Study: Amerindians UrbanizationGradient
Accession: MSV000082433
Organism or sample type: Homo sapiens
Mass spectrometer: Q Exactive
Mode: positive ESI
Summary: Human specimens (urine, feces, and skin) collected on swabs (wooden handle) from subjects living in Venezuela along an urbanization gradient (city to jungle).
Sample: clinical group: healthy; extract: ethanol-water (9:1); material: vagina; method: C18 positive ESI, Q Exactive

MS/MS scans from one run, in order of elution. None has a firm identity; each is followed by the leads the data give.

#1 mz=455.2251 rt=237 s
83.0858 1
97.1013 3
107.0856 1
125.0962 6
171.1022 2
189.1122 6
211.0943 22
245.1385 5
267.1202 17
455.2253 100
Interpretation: Tentative composition C21H36NaO9+.
Fragment ions: 455.2253 C21H36NaO9+ precursor; 267.1202 C12H20NaO5+; 245.1385 C12H21O5+; 211.0943 C9H16NaO4+; 189.1122 C9H17O4+; 171.1022 C9H15O3+; 107.0856 C8H11+; 97.1013 C7H13+; 83.0858 C6H11+

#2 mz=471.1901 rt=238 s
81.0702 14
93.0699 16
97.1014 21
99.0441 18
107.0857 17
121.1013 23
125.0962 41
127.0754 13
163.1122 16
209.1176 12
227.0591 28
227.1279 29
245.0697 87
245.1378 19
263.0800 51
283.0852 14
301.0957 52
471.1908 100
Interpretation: Low-mass fragments fit 163.1122 C11H15O+, 107.0857 C8H11+, 97.1014 C7H13+, 93.0699 C7H9+, 81.0702 C6H9+.

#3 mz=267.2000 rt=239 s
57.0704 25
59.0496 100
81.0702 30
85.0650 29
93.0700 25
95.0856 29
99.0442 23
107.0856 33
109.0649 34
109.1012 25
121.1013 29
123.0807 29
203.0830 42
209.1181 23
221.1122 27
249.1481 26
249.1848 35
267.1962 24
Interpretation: Low-mass fragments fit 59.0496 C3H7O+, 57.0704 C4H9+.

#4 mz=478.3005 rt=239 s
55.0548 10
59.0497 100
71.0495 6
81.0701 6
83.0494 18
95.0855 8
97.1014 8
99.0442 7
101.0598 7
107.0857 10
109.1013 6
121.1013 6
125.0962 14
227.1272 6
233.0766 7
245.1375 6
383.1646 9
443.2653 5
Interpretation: Ion C23H44NO9+, likely [M+NH4]+ of C23H40O9; structure open.
Fragment ions: 443.2653 C23H39O8+; 245.1375 C12H21O5+; 227.1272 C12H19O4+; 109.1013 C8H13+; 107.0857 C8H11+; 101.0598 C5H9O2+; 99.0442 C5H7O2+; 97.1014 C7H13+; 95.0855 C7H11+; 83.0494 C5H7O+; 81.0701 C6H9+; 71.0495 C4H7O+; 59.0497 C3H7O+; 55.0548 C4H7+

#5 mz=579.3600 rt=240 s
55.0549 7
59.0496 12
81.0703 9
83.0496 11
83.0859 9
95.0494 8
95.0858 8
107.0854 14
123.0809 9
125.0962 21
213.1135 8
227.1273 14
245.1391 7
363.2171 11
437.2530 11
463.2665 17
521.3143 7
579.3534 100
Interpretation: Low-mass fragments fit 107.0854 C8H11+, 95.0858 C7H11+, 83.0859 C6H11+, 83.0496 C5H7O+, 81.0703 C6H9+, 59.0496 C3H7O+, 55.0549 C4H7+.

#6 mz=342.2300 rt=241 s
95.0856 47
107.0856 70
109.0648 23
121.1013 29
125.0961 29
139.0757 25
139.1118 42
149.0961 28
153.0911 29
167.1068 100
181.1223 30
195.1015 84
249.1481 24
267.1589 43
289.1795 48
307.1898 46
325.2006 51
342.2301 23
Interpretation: Tentative composition C18H32NO5+. This scan alone may not settle the call.
Fragment ions: 342.2301 C18H32NO5+ precursor; 325.2006 C18H29O5+; 307.1898 C18H27O4+; 289.1795 C18H25O3+; 267.1589 C15H23O4+; 249.1481 C15H21O3+; 195.1015 C11H15O3+; 181.1223 C11H17O2+; 167.1068 C10H15O2+; 153.0911 C9H13O2+; 149.0961 C10H13O+; 139.1118 C9H15O+; 139.0757 C8H11O2+; 109.0648 C7H9O+; 107.0856 C8H11+; 95.0856 C7H11+

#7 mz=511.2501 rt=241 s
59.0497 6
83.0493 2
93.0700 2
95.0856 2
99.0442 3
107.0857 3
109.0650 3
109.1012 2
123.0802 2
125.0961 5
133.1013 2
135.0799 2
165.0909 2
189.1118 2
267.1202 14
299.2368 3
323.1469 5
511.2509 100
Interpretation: Tentative composition C24H40NaO10+.
Fragment ions: 511.2509 C24H40NaO10+ precursor; 323.1469 C15H24NaO6+; 299.2368 C21H31O+; 267.1202 C12H20NaO5+; 189.1118 C9H17O4+; 165.0909 C10H13O2+; 135.0799 C9H11O+; 109.1012 C8H13+; 109.0650 C7H9O+; 107.0857 C8H11+; 99.0442 C5H7O2+; 95.0856 C7H11+; 93.0700 C7H9+; 83.0493 C5H7O+; 59.0497 C3H7O+

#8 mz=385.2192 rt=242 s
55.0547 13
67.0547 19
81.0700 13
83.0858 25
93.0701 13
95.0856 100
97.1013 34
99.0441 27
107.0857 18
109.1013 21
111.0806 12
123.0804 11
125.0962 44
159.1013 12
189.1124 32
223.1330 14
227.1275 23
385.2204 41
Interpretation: Formula candidates: C18H34NaO7+ (score 0.12, explains 96%). Low-mass fragments fit 109.1013 C8H13+, 107.0857 C8H11+, 97.1013 C7H13+, 95.0856 C7H11+, 93.0701 C7H9+, 83.0858 C6H11+, 81.0700 C6H9+, 67.0547 C5H7+, 55.0547 C4H7+.

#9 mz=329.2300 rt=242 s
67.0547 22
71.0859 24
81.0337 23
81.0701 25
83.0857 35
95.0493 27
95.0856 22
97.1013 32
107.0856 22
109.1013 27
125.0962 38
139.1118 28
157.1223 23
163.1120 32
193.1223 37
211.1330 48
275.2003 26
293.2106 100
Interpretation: Ion C18H33O5+, likely [M+H]+ of C18H32O5; structure open.
Fragment ions: 293.2106 C18H29O3+; 275.2003 C18H27O2+; 211.1330 C12H19O3+; 163.1120 C11H15O+; 157.1223 C9H17O2+; 139.1118 C9H15O+; 109.1013 C8H13+; 107.0856 C8H11+; 97.1013 C7H13+; 95.0856 C7H11+; 95.0493 C6H7O+; 83.0857 C6H11+; 81.0701 C6H9+; 81.0337 C5H5O+; 71.0859 C5H11+; 67.0547 C5H7+

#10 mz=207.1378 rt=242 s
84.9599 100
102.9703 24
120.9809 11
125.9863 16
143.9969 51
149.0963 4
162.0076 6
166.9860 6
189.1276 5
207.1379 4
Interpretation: Ion formula C13H19O2+; adduct and structure open. This scan alone may not settle the call. Some main peaks are unassigned, so the spectrum may be mixed.

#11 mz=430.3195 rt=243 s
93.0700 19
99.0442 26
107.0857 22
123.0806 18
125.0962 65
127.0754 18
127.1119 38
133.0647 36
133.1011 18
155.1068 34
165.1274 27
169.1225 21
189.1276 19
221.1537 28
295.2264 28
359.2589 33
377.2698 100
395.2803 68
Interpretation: Ion C23H44NO6+, likely [M+NH4]+ of C23H40O6; structure open.
Fragment ions: 395.2803 C23H39O5+; 377.2698 C23H37O4+; 359.2589 C23H35O3+; 295.2264 C18H31O3+; 221.1537 C14H21O2+; 189.1276 C13H17O+; 169.1225 C10H17O2+; 165.1274 C11H17O+; 155.1068 C9H15O2+; 133.0647 C9H9O+; 127.1119 C8H15O+; 127.0754 C7H11O2+; 107.0857 C8H11+; 99.0442 C5H7O2+; 93.0700 C7H9+

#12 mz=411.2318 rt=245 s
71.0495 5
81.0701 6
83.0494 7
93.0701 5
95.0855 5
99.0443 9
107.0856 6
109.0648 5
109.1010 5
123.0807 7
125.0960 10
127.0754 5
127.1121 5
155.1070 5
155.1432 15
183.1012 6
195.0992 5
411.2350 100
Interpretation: Formula candidates: C21H35N2O4S+ (score 0.21, explains 95%). Low-mass fragments fit 109.1010 C8H13+, 107.0856 C8H11+, 95.0855 C7H11+, 93.0701 C7H9+, 81.0701 C6H9+, 71.0495 C4H7O+.

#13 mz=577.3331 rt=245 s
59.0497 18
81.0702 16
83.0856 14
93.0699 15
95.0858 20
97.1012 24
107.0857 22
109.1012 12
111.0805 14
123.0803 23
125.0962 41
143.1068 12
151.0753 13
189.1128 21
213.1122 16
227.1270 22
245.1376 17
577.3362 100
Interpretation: Ion C30H50NaO9+, likely [M+Na]+ of C30H50O9; structure open. This scan alone may not settle the call.
Fragment ions: 577.3362 C30H50NaO9+ precursor; 213.1122 C11H17O4+; 189.1128 C9H17O4+; 151.0753 C9H11O2+; 143.1068 C8H15O2+; 111.0805 C7H11O+; 109.1012 C8H13+; 107.0857 C8H11+; 97.1012 C7H13+; 95.0858 C7H11+; 93.0699 C7H9+; 83.0856 C6H11+; 81.0702 C6H9+; 59.0497 C3H7O+
Possible structures for C30H50O9 [M+Na]+ (probability): CC(CCC(=O)OC1OC(CO)C(O)C(O)C1O)C1CCC2C3C(O)CC4CC(O)CCC4(C)C3CCC12C, p=8%; deoxycholayl-24-galactoside, CC(CCC(=O)OC1OC(CO)C(O)C(O)C1O)C1CCC2C3CCC4CC(O)CCC4(C)C3CC(O)C12C, p=4%; something else, p=88%

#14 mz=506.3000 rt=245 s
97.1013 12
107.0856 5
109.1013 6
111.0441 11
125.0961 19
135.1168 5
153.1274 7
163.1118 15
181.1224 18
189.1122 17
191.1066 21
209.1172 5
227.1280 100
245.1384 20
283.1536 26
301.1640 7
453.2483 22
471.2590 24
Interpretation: Ion C24H44NO10+, likely [M+NH4]+ of C24H40O10; structure open.
Fragment ions: 471.2590 C24H39O9+; 453.2483 C24H37O8+; 301.1640 C15H25O6+; 283.1536 C15H23O5+; 245.1384 C12H21O5+; 227.1280 C12H19O4+; 209.1172 C12H17O3+; 191.1066 C12H15O2+; 189.1122 C9H17O4+; 181.1224 C11H17O2+; 163.1118 C11H15O+; 153.1274 C10H17O+; 135.1168 C10H15+; 111.0441 C6H7O2+; 109.1013 C8H13+; 107.0856 C8H11+; 97.1013 C7H13+

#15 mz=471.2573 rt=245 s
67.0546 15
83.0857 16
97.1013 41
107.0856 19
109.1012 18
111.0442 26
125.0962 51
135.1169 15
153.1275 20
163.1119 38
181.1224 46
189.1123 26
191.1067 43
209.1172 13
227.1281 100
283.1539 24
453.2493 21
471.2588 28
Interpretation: Tentative composition C24H39O9+.
Fragment ions: 471.2588 C24H39O9+ precursor; 453.2493 C24H37O8+; 283.1539 C15H23O5+; 227.1281 C12H19O4+; 209.1172 C12H17O3+; 191.1067 C12H15O2+; 189.1123 C9H17O4+; 181.1224 C11H17O2+; 163.1119 C11H15O+; 153.1275 C10H17O+; 135.1169 C10H15+; 111.0442 C6H7O2+; 109.1012 C8H13+; 107.0856 C8H11+; 97.1013 C7H13+; 83.0857 C6H11+; 67.0546 C5H7+

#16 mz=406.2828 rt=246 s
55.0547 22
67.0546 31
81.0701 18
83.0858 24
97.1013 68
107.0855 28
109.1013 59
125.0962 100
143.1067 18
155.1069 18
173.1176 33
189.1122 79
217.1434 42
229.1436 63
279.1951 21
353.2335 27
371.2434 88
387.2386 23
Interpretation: Low-mass fragments fit 109.1013 C8H13+, 107.0855 C8H11+, 97.1013 C7H13+, 83.0858 C6H11+, 81.0701 C6H9+, 67.0546 C5H7+, 55.0547 C4H7+.

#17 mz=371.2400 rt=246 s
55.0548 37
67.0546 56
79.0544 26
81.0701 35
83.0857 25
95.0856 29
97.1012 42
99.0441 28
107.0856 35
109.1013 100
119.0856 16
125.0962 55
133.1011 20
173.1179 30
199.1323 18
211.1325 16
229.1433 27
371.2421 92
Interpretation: Ion C18H36NaO6+, likely [M+Na]+ of C18H36O6; structure open. This ion alone may not settle the call.
Fragment ions: 371.2421 C18H36NaO6+ precursor; 229.1433 C12H21O4+; 199.1323 C11H19O3+; 173.1179 C9H17O3+; 119.0856 C9H11+; 109.1013 C8H13+; 107.0856 C8H11+; 99.0441 C5H7O2+; 97.1012 C7H13+; 95.0856 C7H11+; 83.0857 C6H11+; 81.0701 C6H9+; 79.0544 C6H7+; 67.0546 C5H7+; 55.0548 C4H7+

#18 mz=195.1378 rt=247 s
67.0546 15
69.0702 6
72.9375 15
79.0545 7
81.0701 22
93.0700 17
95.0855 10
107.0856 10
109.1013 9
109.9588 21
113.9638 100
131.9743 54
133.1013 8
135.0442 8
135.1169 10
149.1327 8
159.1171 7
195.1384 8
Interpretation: Ion C12H19O2+, likely [M+H]+ of C12H18O2; structure open. Some main peaks are unassigned, so the spectrum may be mixed.

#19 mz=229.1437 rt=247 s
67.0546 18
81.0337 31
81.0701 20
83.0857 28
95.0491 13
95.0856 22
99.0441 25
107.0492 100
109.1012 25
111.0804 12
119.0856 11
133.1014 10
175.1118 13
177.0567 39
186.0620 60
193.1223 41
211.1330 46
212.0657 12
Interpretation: Ion C12H21O4+, likely [M+H]+ of C12H20O4; structure open.
Fragment ions: 211.1330 C12H19O3+; 193.1223 C12H17O2+; 175.1118 C12H15O+; 119.0856 C9H11+; 111.0804 C7H11O+; 109.1012 C8H13+; 107.0492 C7H7O+; 99.0441 C5H7O2+; 95.0856 C7H11+; 95.0491 C6H7O+; 83.0857 C6H11+; 81.0701 C6H9+; 81.0337 C5H5O+; 67.0546 C5H7+

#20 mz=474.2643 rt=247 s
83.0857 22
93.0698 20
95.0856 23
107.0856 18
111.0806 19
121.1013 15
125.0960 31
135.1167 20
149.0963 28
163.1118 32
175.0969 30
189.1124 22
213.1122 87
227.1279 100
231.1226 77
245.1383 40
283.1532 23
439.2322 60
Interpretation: Low-mass fragments fit 135.1167 C10H15+, 107.0856 C8H11+, 95.0856 C7H11+, 93.0698 C7H9+, 83.0857 C6H11+.

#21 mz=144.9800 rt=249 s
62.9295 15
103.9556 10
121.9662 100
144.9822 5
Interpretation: Likely inorganic or metal-containing ion. This scan alone may not settle the call.

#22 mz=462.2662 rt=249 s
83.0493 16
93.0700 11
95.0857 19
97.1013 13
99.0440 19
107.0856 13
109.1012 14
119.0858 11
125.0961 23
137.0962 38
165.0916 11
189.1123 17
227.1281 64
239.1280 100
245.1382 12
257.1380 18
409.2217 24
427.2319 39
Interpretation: Low-mass fragments fit 119.0858 C9H11+, 109.1012 C8H13+, 107.0856 C8H11+, 97.1013 C7H13+, 95.0857 C7H11+, 93.0700 C7H9+.

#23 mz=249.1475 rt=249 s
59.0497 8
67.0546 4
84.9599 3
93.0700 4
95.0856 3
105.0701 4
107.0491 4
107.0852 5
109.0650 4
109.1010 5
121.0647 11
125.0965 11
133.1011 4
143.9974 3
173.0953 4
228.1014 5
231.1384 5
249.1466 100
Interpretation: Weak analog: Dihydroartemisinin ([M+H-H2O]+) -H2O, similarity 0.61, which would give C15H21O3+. Formula candidates: C15H21O3+ (score 0.78, explains 82%). Assuming C15H21O3+: peaks explained: 231.1384 C15H19O2+, 173.0953 C12H13O+, 121.0647 C8H9O+, 109.1010 C8H13+, 109.0650 C7H9O+, 107.0852 C8H11+, 107.0491 C7H7O+, 105.0701 C8H9+, 95.0856 C7H11+, 93.0700 C7H9+, 67.0546 C5H7+, 59.0497 C3H7O+.

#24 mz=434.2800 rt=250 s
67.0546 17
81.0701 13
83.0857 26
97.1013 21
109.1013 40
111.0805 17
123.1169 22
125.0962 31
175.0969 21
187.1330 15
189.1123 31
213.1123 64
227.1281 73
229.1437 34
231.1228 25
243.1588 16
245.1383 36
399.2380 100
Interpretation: Low-mass fragments fit 123.1169 C9H15+, 109.1013 C8H13+, 97.1013 C7H13+, 83.0857 C6H11+, 81.0701 C6H9+, 67.0546 C5H7+.

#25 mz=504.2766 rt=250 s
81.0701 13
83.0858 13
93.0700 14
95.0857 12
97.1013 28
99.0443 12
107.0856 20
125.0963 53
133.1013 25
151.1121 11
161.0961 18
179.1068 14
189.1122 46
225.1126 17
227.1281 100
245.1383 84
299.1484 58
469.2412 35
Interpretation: Formula candidates: C28H42NO5S+ (score 0.35, explains 100%). Mass differences fit H2O + NH3 to 469.2412. Low-mass fragments fit 151.1121 C10H15O+, 107.0856 C8H11+, 97.1013 C7H13+, 95.0857 C7H11+, 93.0700 C7H9+, 83.0858 C6H11+, 81.0701 C6H9+.
